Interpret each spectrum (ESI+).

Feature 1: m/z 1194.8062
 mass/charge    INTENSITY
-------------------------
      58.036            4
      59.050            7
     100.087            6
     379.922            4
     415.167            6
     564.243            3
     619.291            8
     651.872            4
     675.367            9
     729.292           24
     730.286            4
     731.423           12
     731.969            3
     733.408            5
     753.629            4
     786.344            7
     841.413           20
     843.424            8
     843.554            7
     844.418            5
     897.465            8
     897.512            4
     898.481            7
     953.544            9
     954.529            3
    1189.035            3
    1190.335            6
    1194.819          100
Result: Ion formula probably C73H112NO12+. Another ion of the same compound would help confirm this. Retention time: 205 s.
Annotated peaks: 59.050 C3H7O+; 415.167 C30H23O2+; 729.292 C41H45O12+; 730.286 C40H44NO12+; 731.423 C48H59O6+; 786.344 C44H52NO12+; 841.413 C49H61O12+; 843.424 C49H63O12+; 844.418 C48H62NO12+; 897.512 C54H73O11+; 953.544 C57H77O12+; 954.529 C56H76NO12+; 1194.819 precursor

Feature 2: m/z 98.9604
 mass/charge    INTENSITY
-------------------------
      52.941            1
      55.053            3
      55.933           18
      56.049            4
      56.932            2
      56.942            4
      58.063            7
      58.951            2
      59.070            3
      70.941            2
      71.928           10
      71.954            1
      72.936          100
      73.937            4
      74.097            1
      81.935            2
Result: Likely inorganic or metal-containing ion. Retention time: 245 s.

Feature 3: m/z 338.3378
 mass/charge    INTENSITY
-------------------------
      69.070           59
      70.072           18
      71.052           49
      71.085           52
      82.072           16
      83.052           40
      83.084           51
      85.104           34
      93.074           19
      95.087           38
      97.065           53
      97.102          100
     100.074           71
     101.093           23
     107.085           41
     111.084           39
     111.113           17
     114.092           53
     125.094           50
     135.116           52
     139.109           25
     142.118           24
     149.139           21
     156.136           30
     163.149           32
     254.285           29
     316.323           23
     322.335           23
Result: Ion C22H44NO+, likely [M+H]+ of C22H43NO; structure open. This scan alone may not settle the call. Retention time: 220 s.
Annotated peaks: 69.070 C5H9+; 71.085 C5H11+; 83.084 C6H11+; 95.087 C7H11+; 97.065 C6H9O+; 97.102 C7H13+; 100.074 C5H10NO+; 107.085 C8H11+; 114.092 C6H12NO+; 135.116 C10H15+; 163.149 C12H19+; 254.285 C17H36N+

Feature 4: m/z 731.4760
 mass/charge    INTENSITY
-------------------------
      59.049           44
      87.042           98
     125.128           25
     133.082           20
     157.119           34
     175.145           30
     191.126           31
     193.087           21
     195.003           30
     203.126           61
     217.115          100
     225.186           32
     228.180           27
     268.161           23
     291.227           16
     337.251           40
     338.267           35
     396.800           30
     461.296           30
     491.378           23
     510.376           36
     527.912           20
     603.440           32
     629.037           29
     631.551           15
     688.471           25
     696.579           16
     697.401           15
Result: Precursor loses HNCO to 688.471. Small ions: 87.042 C4H7O2+, 59.049 C3H7O+. Retention time: 209 s.

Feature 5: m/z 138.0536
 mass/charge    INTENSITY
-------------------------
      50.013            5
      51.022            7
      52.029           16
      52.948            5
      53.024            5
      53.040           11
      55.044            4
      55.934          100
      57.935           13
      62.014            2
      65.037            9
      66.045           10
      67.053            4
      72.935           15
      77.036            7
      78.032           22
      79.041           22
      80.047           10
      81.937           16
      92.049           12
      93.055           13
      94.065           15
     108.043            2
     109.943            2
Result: Ion formula C7H8NO2+; adduct and structure open. This scan alone may not settle the call. Some main peaks are unassigned, so the spectrum may be mixed. Retention time: 243 s.

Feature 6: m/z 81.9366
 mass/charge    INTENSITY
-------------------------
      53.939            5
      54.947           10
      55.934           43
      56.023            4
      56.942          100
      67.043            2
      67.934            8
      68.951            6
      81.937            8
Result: Likely inorganic or metal-containing ion. Retention time: 268 s.

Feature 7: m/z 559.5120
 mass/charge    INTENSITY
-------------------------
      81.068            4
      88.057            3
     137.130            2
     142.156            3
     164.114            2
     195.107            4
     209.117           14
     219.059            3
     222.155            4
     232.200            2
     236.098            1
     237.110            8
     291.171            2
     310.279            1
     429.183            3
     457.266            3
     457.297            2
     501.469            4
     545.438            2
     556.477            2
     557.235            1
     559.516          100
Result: Ion formula C34H68N2NaO2+; adduct and structure open. Another ion of the same compound would help confirm this. Retention time: 214 s.

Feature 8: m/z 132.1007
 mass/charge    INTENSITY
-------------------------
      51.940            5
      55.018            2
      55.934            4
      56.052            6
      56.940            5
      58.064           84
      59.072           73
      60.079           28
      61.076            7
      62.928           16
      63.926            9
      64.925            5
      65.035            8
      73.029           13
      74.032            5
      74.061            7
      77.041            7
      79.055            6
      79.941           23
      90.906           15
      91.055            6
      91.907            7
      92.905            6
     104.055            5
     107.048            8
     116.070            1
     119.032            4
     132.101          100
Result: Ion formula C6H14NO2+; adduct and structure open. This scan alone may not settle the call. Retention time: 247 s.
Ranked candidates: (2-hydroxy-3-oxopropyl)-trimethylazanium, C[N+](C)(C)CC(O)C=O as [M]+ (16%); Beta-alanine betaine, C[N+](C)(C)CCC(=O)[O-] as [M+H]+ (7%); other (77%)
Annotated peaks: 58.064 C3H8N+; 60.079 C3H10N+; 73.029 C3H5O2+; 74.061 C3H8NO+; 79.055 C6H7+; 132.101 precursor

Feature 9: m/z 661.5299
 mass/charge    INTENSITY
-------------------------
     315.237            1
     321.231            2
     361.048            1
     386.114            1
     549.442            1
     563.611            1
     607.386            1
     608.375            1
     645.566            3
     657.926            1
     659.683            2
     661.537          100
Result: Ion formula probably C39H74NaO6+. This scan alone may not settle the call. Retention time: 217 s.

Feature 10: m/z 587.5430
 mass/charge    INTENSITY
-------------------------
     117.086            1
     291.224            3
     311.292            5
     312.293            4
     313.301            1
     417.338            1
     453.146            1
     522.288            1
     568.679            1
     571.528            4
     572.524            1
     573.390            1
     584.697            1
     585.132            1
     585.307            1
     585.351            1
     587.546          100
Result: Ion formula C36H72N2NaO2+; adduct and structure open. Another ion of the same compound would help confirm this. Retention time: 237 s.

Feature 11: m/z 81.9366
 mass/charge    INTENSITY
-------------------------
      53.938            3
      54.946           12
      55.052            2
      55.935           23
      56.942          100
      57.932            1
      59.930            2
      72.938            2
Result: Likely inorganic or metal-containing ion. Retention time: 247 s.

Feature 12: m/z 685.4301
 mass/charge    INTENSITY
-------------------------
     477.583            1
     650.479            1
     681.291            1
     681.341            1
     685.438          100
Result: Ion formula C42H63NaO4P+; adduct and structure open. Another ion of the same compound would help confirm this. Retention time: 224 s.

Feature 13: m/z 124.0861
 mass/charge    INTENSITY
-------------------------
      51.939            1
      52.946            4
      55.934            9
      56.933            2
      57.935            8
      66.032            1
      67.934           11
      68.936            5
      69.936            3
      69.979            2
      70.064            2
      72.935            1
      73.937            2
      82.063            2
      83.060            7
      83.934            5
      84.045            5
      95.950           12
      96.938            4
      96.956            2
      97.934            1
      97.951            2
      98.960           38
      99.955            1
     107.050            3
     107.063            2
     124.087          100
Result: Ion formula probably C6H10N3+. This scan alone may not settle the call. Retention time: 247 s.

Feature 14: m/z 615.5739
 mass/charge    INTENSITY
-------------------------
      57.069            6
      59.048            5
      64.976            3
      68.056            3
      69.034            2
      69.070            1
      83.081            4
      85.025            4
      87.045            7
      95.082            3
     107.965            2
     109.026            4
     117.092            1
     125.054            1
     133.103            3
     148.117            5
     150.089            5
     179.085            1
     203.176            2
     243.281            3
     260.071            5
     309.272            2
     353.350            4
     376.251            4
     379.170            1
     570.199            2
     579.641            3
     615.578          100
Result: Small ions: 87.045 C4H7O2+, 69.070 C5H9+, 59.048 C3H7O+, 57.069 C4H9+. Retention time: 235 s.

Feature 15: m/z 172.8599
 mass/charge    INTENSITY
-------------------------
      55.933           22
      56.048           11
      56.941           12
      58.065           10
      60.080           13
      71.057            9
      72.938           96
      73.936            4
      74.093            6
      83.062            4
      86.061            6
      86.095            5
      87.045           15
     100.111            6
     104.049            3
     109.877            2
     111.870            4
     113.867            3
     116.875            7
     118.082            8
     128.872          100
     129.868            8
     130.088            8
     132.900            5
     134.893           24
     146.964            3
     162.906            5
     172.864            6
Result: Likely inorganic or metal-containing ion. Retention time: 251 s.

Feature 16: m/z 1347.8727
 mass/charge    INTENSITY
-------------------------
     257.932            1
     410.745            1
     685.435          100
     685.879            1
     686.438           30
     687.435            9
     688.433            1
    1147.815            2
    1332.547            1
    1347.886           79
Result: Ion formula C84H126NaO8P2+; adduct and structure open. Another ion of the same compound would help confirm this. Some main peaks are unassigned, so the spectrum may be mixed. Retention time: 224 s.

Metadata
Organism: Antarctic bacteria
Mass spectrometer: Agilent QTOF
Medium: SCA
Treatment: untreated control
Project: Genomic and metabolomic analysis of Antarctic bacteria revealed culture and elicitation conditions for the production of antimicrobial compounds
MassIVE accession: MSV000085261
